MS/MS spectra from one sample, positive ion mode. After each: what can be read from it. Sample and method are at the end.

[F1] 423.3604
81.071	16	C6H9+
82.946	10
95.086	22	C7H11+
105.071	8	C8H9+
107.086	14	C8H11+
109.102	18	C8H13+
121.102	14	C9H13+
133.101	8	C10H13+
135.117	13	C10H15+
144.082	7	C10H10N+
149.133	9	C11H17+
158.965	8
159.118	7	C12H15+
161.134	6	C12H17+
165.091	13	C10H13O2+
185.133	7	C14H17+
187.149	10	C14H19+
189.163	9
199.145	25	C10H19N2O2+
294.280	100	C19H36NO+
322.274	50	C20H36NO2+
423.366	21
Assignment: Best ion formula, uncertain: C25H47N2O3+. It comes off at 10.5 min.

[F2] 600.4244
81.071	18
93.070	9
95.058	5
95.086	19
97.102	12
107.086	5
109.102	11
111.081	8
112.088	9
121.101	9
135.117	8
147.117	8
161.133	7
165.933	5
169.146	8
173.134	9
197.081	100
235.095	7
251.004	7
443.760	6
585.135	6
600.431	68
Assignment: By mass alone: 161.133 C12H17+, 147.117 C11H15+, 135.117 C10H15+, 121.101 C9H13+, 111.081 C7H11O+, 109.102 C8H13+, 107.086 C8H11+, 97.102 C7H13+, 95.086 C7H11+, 93.070 C7H9+, 81.071 C6H9+. It comes off at 10.7 min.

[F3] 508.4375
81.071	4
83.086	7	C6H11+
95.086	5	C7H11+
97.102	4	C7H13+
109.102	3
111.117	3
123.117	2
149.096	5	C10H13O+
151.076	3
163.112	6	C11H15O+
165.091	100	C10H13O2+
175.112	3
177.091	5	C11H13O2+
191.107	7	C12H15O2+
203.107	5	C13H15O2+
205.123	13	C13H17O2+
219.138	3
231.138	3
345.279	4
427.358	42	C29H47O2+ (C2H11NO2 lost)
445.369	9	C29H49O3+ (C2H9NO lost)
Assignment: C31H58NO4+; most likely C31H54O4 as [M+NH4]+. No structure assigned. Class: Prenol lipids. It comes off at 10.6 min.

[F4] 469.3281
187.037	100	C9H8NaO3+
469.324	29
Assignment: Best ion formula, uncertain: C28H46NaO4+. Another ion of the same compound would help confirm this. It comes off at 10.7 min.

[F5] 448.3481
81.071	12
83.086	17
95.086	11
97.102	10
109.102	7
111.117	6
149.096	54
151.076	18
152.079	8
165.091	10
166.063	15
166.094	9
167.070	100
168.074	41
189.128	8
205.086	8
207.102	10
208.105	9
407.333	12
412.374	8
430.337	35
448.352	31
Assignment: Mass differences fit H2O to 430.337. By mass alone: 149.096 C10H13O+, 111.117 C8H15+, 109.102 C8H13+, 97.102 C7H13+, 95.086 C7H11+, 83.086 C6H11+, 81.071 C6H9+. It comes off at 10.7 min.

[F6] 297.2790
79.055	16	C6H7+
81.071	64	C6H9+
83.086	71	C6H11+
85.102	22	C6H13+
93.070	35	C7H9+
95.086	74	C7H11+
97.065	28	C6H9O+
97.102	65	C7H13+
107.086	41	C8H11+
109.102	45	C8H13+
111.081	23	C7H11O+
111.117	35	C8H15+
121.102	75	C9H13+
123.117	22	C9H15+
125.096	18	C8H13O+
135.117	77	C10H15+
139.112	15	C9H15O+
149.133	53	C11H17+
163.148	33	C12H19+
177.164	21
247.242	100	C18H31+ (CH6O2 lost)
265.253	65	C18H33O+ (CH4O lost)
Assignment: C19H37O2+; most likely C19H36O2 as [M+H]+. No structure assigned. Class: Fatty Acyls. It comes off at 10.5 min.

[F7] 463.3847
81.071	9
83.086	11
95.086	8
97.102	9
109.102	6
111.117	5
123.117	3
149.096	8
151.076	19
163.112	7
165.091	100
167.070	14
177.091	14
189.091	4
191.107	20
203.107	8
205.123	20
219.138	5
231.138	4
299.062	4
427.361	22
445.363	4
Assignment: By mass alone: 149.096 C10H13O+, 111.117 C8H15+, 109.102 C8H13+, 97.102 C7H13+, 95.086 C7H11+, 83.086 C6H11+, 81.071 C6H9+. It comes off at 10.6 min.

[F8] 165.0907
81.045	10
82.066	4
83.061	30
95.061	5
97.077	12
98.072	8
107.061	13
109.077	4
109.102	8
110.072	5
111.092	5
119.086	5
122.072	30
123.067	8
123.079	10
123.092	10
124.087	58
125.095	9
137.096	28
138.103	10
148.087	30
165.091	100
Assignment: Best ion formula, uncertain: C10H13O2+. The call may need more than this one scan. It comes off at 10.6 min.

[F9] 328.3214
81.071	11	C6H9+
83.086	6	C6H11+
85.102	14	C6H13+
90.977	2
95.086	15	C7H11+
97.102	6	C7H13+
109.102	8	C8H13+
111.117	2
123.117	4	C9H15+
137.132	2
267.269	2
310.311	22	C20H40NO+ (H2O lost)
311.295	70	C20H39O2+ (NH3 lost)
328.321	100	C20H42NO2+ (precursor)
Assignment: Likely NAE 18:0, CCCCCCCCCCCCCCCCCC(=O)NCCO or a close isomer (C20H41NO2, [M+H]+). Class: Organonitrogen compounds. It comes off at 10.6 min.
Structure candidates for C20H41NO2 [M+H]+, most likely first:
- 0.82 NAE 18:0, CCCCCCCCCCCCCCCCCC(=O)NCCO
- 0.18 something else

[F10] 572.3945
81.071	12	C6H9+
93.071	6	C7H9+
95.086	15	C7H11+
105.071	4
107.086	8	C8H11+
109.102	11	C8H13+
119.086	6	C9H11+
121.101	7	C9H13+
123.117	8	C9H15+
133.102	4	C10H13+
135.117	6	C10H15+
147.117	4	C11H15+
149.133	6	C11H17+
151.075	5	C9H11O2+
161.133	5	C12H17+
169.086	5	C9H13O3+
181.087	5	C10H13O3+
195.102	4	C11H15O3+
197.081	100	C10H13O4+
231.102	5	C14H15O3+
237.113	9	C13H17O4+
572.401	18	C34H54NO6+ (precursor)
Assignment: C34H54NO6+; most likely C34H50O6 as [M+NH4]+. No structure assigned. It comes off at 10.7 min.

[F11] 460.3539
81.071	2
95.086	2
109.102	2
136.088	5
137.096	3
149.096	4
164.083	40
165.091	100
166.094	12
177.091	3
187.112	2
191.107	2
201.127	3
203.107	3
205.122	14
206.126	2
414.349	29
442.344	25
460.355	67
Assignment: Mass differences fit H2O to 442.344, CH2O2 to 414.349. Formula candidates: C27H46N3O3+ (score 0.83, explains 91%); C25H51NO4P+ (score 0.17, explains 91%). The first would be C27H45N3O3 as [M+H]+. Under C27H46N3O3+: assigned ions: 442.344 C27H44N3O2+, 414.349 C26H44N3O+, 205.122 C13H17O2+, 165.091 C10H13O2+. It comes off at 10.7 min.

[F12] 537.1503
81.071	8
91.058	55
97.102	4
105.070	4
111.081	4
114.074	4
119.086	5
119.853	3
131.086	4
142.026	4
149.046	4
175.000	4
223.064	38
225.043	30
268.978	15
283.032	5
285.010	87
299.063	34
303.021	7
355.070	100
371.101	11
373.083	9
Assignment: Reads as siloxane background ion. It comes off at 10.6 min.

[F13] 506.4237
81.071	6	C6H9+
83.086	3
95.086	8	C7H11+
97.102	3
99.081	3
109.102	6	C8H13+
121.102	3
123.117	5	C9H15+
135.117	3
149.097	7	C10H13O+
163.112	4	C11H15O+
165.091	100	C10H13O2+
175.113	3
177.092	3
179.071	7	C10H11O3+
191.107	7	C12H15O2+
205.123	24	C13H17O2+
291.269	3
415.320	5
425.343	6	C29H45O2+ (C2H11NO2 lost)
443.353	42	C29H47O3+ (C2H9NO lost)
488.376	9
Assignment: Best ion formula, uncertain: C31H56NO4+. It comes off at 10.7 min.
Structure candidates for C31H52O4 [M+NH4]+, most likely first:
- 0.16 CCOC(=O)C(C)CCCC(C)CCCC(C)CCCC1(C)CCc2c(C)c(O)c(C)c(C)c2O1 (in silico)
- 0.84 something else

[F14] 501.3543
81.071	1
95.086	1
157.062	3	C9H10NaO+
173.058	1
175.073	5	C9H12NaO2+
186.066	1
201.053	3	C10H10NaO3+
203.067	1
219.063	21	C10H12NaO4+
286.073	1
305.282	4	C19H38NaO+
321.277	1
429.295	1
439.357	3	C28H48NaO2+ (CH2O3 lost)
440.327	2
441.334	2	C27H46NaO3+ (C2H4O2 lost)
455.352	3	C28H48NaO3+ (CH2O2 lost)
457.365	9	C28H50NaO3+ (CO2 lost)
468.358	34
471.346	4	C28H48NaO4+ (CH2O lost)
483.344	27	C29H48NaO4+ (H2O lost)
501.355	100	C29H50NaO5+ (precursor)
Assignment: C29H50NaO5+; most likely C29H50O5 as [M+Na]+. No structure assigned. It comes off at 10.6 min.
Structure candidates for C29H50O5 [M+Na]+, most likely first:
- 0.30 CC1=C(C)C2(OO)OC(C)(CCCC(C)CCCC(C)CCCC(C)C)CCC23OC3(C)C1=O
- 0.16 CC1=C2CCC(C)(CCCC(C)CCCC(C)CCCC(C)C)OC2(OO)C2(C)OC2(C)C1=O
- 0.05 CCCCCCCCCCCCCCCCC1(C)CCC23OC2(C)C(=O)C(C)=C(C)C3(OO)O1
- 0.03 CC1=C(C)C2(OO)OC(C)(CCCC(C)CCCC(C)CCCC(C)CO)CCC2=C(C)C1=O (in silico)
- 0.46 something else

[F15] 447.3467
81.071	27	C6H9+
83.086	27	C6H11+
95.086	31	C7H11+
97.102	22	C7H13+
107.086	14	C8H11+
109.102	22	C8H13+
111.117	13	C8H15+
123.117	14	C9H15+
135.117	11	C10H15+
151.076	25	C9H11O2+
165.091	39	C10H13O2+
166.095	12
167.071	100	C9H11O3+
203.107	11	C13H15O2+
205.123	19	C13H17O2+
206.126	12
207.102	12	C12H15O3+
387.327	11	C26H43O2+ (C2H4O2 lost)
401.342	11	C27H45O2+ (CH2O2 lost)
406.331	17
429.367	57
447.344	50	C28H47O4+ (precursor)
Assignment: Best ion formula, uncertain: C28H47O4+. It comes off at 10.7 min.

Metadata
Source: Mus musculus
Mass spectrometer: Q Exactive
Material: feces
Extract: methanol-water (4:1)
Method: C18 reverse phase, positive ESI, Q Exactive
Health: healthy
Dataset: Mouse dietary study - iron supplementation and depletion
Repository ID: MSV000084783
